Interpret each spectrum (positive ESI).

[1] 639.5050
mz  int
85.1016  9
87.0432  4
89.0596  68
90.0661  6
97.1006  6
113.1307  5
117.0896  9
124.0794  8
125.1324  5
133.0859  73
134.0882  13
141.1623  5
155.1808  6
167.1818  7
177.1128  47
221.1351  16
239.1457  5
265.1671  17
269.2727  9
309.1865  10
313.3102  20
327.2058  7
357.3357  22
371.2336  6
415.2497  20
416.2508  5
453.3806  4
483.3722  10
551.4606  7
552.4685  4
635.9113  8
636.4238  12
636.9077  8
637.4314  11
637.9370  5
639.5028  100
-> Best ion formula, uncertain: C34H71O10+. A better scan would help confirm this. RT 460 s.

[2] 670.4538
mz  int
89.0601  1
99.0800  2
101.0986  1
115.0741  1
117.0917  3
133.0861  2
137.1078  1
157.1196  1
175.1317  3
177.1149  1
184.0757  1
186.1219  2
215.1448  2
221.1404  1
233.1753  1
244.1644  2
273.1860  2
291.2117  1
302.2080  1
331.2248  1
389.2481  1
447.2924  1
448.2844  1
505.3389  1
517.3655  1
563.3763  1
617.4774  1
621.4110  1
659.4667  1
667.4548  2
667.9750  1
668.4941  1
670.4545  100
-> By mass alone: 133.0861 C6H13O3+, 89.0601 C4H9O2+. No confident formula. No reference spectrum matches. RT 460 s.

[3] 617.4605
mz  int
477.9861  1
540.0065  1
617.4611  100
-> Composition C32H66NaO9+; not identified further. Another ion of the same compound would help confirm this. RT 461 s.
